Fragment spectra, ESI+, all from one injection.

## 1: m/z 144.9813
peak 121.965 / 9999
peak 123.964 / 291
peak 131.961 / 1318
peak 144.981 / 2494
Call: Likely inorganic or metal-containing ion. Confidence 0.80. Retention 14.2 min.

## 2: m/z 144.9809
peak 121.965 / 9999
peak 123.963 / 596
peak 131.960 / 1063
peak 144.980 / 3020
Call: Likely inorganic or metal-containing ion. Confidence 0.80. Retention 14.5 min.

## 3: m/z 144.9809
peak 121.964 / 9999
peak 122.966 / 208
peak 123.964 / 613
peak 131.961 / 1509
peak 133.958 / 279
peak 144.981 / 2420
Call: Likely inorganic or metal-containing ion. Confidence 0.80. Retention 14.0 min.

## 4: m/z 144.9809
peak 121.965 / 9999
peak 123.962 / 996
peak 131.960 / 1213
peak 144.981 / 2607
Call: Likely inorganic or metal-containing ion. Confidence 0.80. Retention 14.0 min.

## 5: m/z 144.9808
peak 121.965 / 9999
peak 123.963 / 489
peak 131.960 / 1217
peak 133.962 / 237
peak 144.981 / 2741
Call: Likely inorganic or metal-containing ion. This scan alone may not settle the call. Confidence 0.77. Retention 14.4 min.

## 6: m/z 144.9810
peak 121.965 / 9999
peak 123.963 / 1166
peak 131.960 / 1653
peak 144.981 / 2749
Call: Likely inorganic or metal-containing ion. Confidence 0.80. Retention 14.0 min.

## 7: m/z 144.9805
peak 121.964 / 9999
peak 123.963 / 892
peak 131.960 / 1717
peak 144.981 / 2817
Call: Likely inorganic or metal-containing ion. This scan alone may not settle the call. Confidence 0.73. Retention 14.0 min.

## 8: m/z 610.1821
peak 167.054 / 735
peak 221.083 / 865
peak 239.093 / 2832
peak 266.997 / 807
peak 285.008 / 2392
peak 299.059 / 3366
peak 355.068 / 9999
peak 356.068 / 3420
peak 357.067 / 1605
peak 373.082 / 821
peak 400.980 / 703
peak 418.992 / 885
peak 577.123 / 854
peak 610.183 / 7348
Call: Likely siloxane background ion. Confidence 0.95. Retention 14.3 min.

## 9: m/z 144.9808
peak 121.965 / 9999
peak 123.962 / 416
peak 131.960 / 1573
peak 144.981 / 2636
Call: Likely inorganic or metal-containing ion. This scan alone may not settle the call. Confidence 0.77. Retention 14.0 min.

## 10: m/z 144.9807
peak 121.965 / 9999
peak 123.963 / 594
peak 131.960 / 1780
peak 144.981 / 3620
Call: Likely inorganic or metal-containing ion. This scan alone may not settle the call. Confidence 0.75. Retention 14.6 min.

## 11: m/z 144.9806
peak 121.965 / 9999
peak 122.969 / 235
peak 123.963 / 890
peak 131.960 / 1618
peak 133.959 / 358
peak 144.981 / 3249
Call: Likely inorganic or metal-containing ion. This scan alone may not settle the call. Confidence 0.76. Retention 14.2 min.

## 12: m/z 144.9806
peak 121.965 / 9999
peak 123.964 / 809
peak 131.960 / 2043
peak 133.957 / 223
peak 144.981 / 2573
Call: Likely inorganic or metal-containing ion. This scan alone may not settle the call. Confidence 0.75. Retention 14.1 min.

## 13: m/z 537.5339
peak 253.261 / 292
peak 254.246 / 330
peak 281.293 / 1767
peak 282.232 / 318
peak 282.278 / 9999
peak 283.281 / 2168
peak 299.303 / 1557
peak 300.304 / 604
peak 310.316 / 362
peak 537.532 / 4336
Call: [M+H]+ of C34H68N2O2; a weak lead is N-[2-(hexadecanoylamino)ethyl]hexadecanamide, CCCCCCCCCCCCCCCC(=O)NCCNC(=O)CCCCCCCCCCCCCCC or something close to it. Likely class: Fatty Acyls. Confidence 0.67. Retention 14.3 min.
Annotated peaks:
281.293: C18H37N2+
282.278: C18H36NO+
299.303: C18H39N2O+
537.532: C34H69N2O2+ (precursor)
Possible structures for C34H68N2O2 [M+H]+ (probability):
N-[2-(hexadecanoylamino)ethyl]hexadecanamide, CCCCCCCCCCCCCCCC(=O)NCCNC(=O)CCCCCCCCCCCCCCC 0.67
other 0.33

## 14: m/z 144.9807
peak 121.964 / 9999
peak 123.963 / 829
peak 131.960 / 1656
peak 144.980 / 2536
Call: Likely inorganic or metal-containing ion. Confidence 0.80. Retention 14.1 min.

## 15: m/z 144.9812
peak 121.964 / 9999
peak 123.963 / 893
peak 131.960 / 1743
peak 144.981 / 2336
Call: Likely inorganic or metal-containing ion. Confidence 0.80. Retention 14.2 min.

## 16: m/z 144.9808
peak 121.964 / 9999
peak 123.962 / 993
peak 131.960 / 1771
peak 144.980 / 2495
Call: Likely inorganic or metal-containing ion. Confidence 0.80. Retention 14.1 min.

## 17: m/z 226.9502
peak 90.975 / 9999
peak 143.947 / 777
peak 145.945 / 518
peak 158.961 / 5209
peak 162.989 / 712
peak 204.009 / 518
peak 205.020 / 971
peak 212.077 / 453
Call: Reads as salt cluster ion (C3HO4F3Na3+). This scan alone may not settle the call. Confidence 0.95. Retention 14.6 min.

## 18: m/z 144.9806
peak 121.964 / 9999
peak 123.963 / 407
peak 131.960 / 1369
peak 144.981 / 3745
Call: Likely inorganic or metal-containing ion. This scan alone may not settle the call. Confidence 0.74. Retention 14.5 min.

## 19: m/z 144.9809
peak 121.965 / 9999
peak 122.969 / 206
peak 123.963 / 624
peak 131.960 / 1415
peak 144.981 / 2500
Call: Likely inorganic or metal-containing ion. Confidence 0.80. Retention 14.4 min.

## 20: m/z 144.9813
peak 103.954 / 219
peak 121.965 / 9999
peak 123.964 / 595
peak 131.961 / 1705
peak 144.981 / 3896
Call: Likely inorganic or metal-containing ion. Confidence 0.80. Retention 14.2 min.

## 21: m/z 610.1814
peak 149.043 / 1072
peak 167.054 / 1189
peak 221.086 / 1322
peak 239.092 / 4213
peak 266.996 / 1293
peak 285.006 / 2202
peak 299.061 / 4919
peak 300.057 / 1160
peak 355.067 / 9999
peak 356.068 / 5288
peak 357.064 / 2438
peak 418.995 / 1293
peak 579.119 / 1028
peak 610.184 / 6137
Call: Likely siloxane background ion. Confidence 0.95. Retention 14.3 min.

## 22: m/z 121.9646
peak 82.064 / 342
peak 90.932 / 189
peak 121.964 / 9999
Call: Likely inorganic or metal-containing ion. This scan alone may not settle the call. Confidence 0.78. Retention 14.0 min.

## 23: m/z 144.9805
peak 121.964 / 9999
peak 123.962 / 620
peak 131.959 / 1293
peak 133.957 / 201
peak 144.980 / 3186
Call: Likely inorganic or metal-containing ion. This scan alone may not settle the call. Confidence 0.72. Retention 14.0 min.

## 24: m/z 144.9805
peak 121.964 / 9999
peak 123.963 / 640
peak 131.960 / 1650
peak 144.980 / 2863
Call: Likely inorganic or metal-containing ion. This scan alone may not settle the call. Confidence 0.75. Retention 14.0 min.

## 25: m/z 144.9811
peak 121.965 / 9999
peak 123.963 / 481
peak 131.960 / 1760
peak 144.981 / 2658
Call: Likely inorganic or metal-containing ion. Confidence 0.80. Retention 14.2 min.

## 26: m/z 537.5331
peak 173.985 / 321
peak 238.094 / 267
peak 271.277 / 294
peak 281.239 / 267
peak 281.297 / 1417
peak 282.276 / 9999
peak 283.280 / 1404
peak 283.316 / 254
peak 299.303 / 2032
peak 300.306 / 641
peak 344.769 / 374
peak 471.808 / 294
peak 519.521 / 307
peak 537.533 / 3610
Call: [M+H]+ of C34H68N2O2; a weak lead is N-[2-(hexadecanoylamino)ethyl]hexadecanamide, CCCCCCCCCCCCCCCC(=O)NCCNC(=O)CCCCCCCCCCCCCCC or something close to it. This scan alone may not settle the call. Confidence 0.70. Retention 14.2 min.
Annotated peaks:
282.276: C18H36NO+
299.303: C18H39N2O+
537.533: C34H69N2O2+ (precursor)
Possible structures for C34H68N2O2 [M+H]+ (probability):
N-[2-(hexadecanoylamino)ethyl]hexadecanamide, CCCCCCCCCCCCCCCC(=O)NCCNC(=O)CCCCCCCCCCCCCCC 0.70
other 0.30

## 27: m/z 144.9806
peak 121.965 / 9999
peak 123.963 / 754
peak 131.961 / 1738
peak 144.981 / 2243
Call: Likely inorganic or metal-containing ion. Confidence 0.80. Retention 14.2 min.

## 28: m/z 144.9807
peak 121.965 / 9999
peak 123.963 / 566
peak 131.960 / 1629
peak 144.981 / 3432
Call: Likely inorganic or metal-containing ion. Confidence 0.80. Retention 14.6 min.

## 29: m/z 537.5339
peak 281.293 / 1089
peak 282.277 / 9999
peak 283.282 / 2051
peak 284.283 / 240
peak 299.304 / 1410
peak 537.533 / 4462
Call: [M+H]+ of C34H68N2O2; a weak lead is N-[2-(hexadecanoylamino)ethyl]hexadecanamide, CCCCCCCCCCCCCCCC(=O)NCCNC(=O)CCCCCCCCCCCCCCC or something close to it. Likely class: Fatty Acyls. Confidence 0.67. Retention 14.2 min.
Annotated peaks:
281.293: C18H37N2+
282.277: C18H36NO+
299.304: C18H39N2O+
537.533: C34H69N2O2+ (precursor)
Possible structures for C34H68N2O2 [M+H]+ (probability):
N-[2-(hexadecanoylamino)ethyl]hexadecanamide, CCCCCCCCCCCCCCCC(=O)NCCNC(=O)CCCCCCCCCCCCCCC 0.67
other 0.33

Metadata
Organism: Citrus sinensis
MS platform: maXis 4G
Preparation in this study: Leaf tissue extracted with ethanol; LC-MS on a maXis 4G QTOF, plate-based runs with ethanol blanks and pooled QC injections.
Strain: Valencia orange
Material: leaf
Extract: ethanol
Dataset: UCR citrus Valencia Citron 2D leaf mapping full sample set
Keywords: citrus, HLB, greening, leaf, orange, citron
